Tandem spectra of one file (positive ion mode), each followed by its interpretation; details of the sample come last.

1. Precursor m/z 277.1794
over 30%: 235.1695 [C15H23O2+], 277.1800 [precursor]. 10 to 30%: 197.0120. up to 10%: 272.8542, 179.1066 [C11H15O2+], 57.0703 [C4H9+], 244.8607, 255.0451, 236.1455, 186.1431, 120.1413, 256.3208, 142.8704, 84.9600, 70.8870.
Which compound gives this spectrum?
Ion formula probably C17H25O3+. It comes off at 6.5 min.
Chance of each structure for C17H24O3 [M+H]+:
  (3,6-ditert-butyl-2-formylphenyl) acetate, CC(=O)Oc1c(C(C)(C)C)ccc(C(C)(C)C)c1C=O 0.19
  (2,6-ditert-butyl-4-formylphenyl) acetate, CC(=O)Oc1c(C(C)(C)C)cc(C=O)cc1C(C)(C)C 0.18
  C=C(C)Cc1c(O)cc(C(C)(C)C)c(OC(C)=O)c1C 0.07
  something else 0.56

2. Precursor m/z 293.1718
over 30%: 293.1730 [precursor]. 10 to 30%: 181.0473 [C7H10NaO4+]. up to 10%: 99.0444 [C5H7O2+], 109.1007 [C8H13+], 261.8691, 50.0558, 56.0740.
What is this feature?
Ion formula probably C15H26NaO4+. It comes off at 7.0 min.

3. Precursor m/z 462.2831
over 30%: 462.2835 [precursor]. 10 to 30%: 181.1221 [C11H17O2+], 208.1328 [C12H18NO2+], 350.1582 [C16H25NNaO6+]. up to 10%: 402.2613 [C22H37NNaO4+], 274.6981, 176.1947, 353.7737.
Best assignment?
Ion formula probably C24H41NNaO6+. It comes off at 7.2 min.

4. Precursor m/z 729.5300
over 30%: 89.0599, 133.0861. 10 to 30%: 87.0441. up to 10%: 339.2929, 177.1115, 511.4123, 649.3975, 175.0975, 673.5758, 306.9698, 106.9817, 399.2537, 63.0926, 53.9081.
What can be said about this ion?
Fragments with one fitting formula: 133.0861 C6H13O3+, 89.0599 C4H9O2+, 87.0441 C4H7O2+. Often a marker: 133.0861 (polyethylene glycol unit), 89.0599 (polyethylene glycol unit); isomers are possible. No formula scored well. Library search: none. It comes off at 7.2 min.

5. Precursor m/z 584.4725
over 30%: 89.0597 [C4H9O2+], 133.0859 [C6H13O3+]. 10 to 30%: 177.1122 [C8H17O4+], 371.2280 [C16H35O9+]. up to 10%: 447.3469, 87.0441, 283.1732.
Which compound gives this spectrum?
[M+NH4]+ of C30H62O9; a weak lead is CCCCCCCCCCCCCCOCCOCCOCCOCCOCCOCCOCCOCCO or something close to it. Class: Organooxygen compounds. It comes off at 7.7 min.
Chance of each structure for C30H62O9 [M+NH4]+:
  CCCCCCCCCCCCCCOCCOCCOCCOCCOCCOCCOCCOCCO 0.60
  something else 0.40

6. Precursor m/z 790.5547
over 30%: 184.0733 [C5H15NO4P+]. 10 to 30%: 185.0767, 605.5463, 71.0859 [C5H11+], 81.0702 [C6H9+]. up to 10%: 86.0964 [C5H12N+], 67.0545 [C5H7+], 95.0854 [C7H11+], 69.0702 [C5H9+], 186.0785, 604.5403 [C35H75NO4P+], 57.0702 [C4H9+], 97.1013 [C7H13+], 513.9564, 306.8479, 187.8280.
What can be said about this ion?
C42H81NO10P+; most likely C42H80NO10P as [M+H]+. No structure assigned. It comes off at 7.9 min.

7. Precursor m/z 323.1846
over 30%: 163.1118 [C11H15O+], 323.1847 [precursor]. 10 to 30%: 149.0600 [C9H9O2+], 161.0805 [C7H13O4+]. up to 10%: 71.0495 [C4H7O+], 267.1219 [C14H19O5+], 83.0493 [C5H7O+], 164.1154, 205.1224 [C13H17O2+], 91.9252, 101.0597, 278.8375, 107.0495, 57.0703, 239.2552, 82.0854, 190.2219, 53.8960.
Annotation?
Ion formula probably C18H27O5+. It comes off at 8.0 min.
Chance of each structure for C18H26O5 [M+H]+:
  CC(C)(C)c1cc(CCC(=O)OCC2(CO)COC2)ccc1O (in silico) 0.14
  something else 0.86

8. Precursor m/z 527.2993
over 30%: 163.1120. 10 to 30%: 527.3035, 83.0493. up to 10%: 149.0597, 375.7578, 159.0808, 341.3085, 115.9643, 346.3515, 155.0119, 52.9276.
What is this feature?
Fragments with one fitting formula: 163.1120 C11H15O+, 83.0493 C5H7O+. No formula scored well. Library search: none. It comes off at 8.0 min.

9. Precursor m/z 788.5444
over 30%: 184.0734 [C5H15NO4P+]. 10 to 30%: 185.0770, 86.0966 [C5H12N+]. up to 10%: 124.9999 [C2H6O4P+], 60.0813, 603.5314.
What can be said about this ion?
Likely the lipid PS 36:2 (C42H78NO10P, [M+H]+). It comes off at 9.1 min.

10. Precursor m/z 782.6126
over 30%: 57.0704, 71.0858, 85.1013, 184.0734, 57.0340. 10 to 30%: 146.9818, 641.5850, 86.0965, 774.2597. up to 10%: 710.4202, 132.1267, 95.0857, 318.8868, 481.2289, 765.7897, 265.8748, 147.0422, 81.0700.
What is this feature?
Fragments with one fitting formula: 95.0857 C7H11+, 86.0965 C5H12N+, 85.1013 C6H13+, 81.0700 C6H9+, 71.0858 C5H11+, 57.0704 C4H9+, 57.0340 C3H5O+. No formula scored well. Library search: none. It comes off at 9.1 min.

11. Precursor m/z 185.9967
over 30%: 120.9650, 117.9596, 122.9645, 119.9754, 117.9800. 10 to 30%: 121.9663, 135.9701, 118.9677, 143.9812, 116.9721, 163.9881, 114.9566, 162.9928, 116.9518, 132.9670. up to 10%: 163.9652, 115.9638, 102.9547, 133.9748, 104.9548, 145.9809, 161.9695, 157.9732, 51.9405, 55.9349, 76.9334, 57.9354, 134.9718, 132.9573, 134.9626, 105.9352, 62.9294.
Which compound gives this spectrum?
Reads as inorganic or metal-containing ion. It comes off at 11.8 min.

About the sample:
Instrument: Q Exactive
Sample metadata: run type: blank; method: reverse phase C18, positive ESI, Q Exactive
Data set: ABX 3D Mouse Plates 1-16
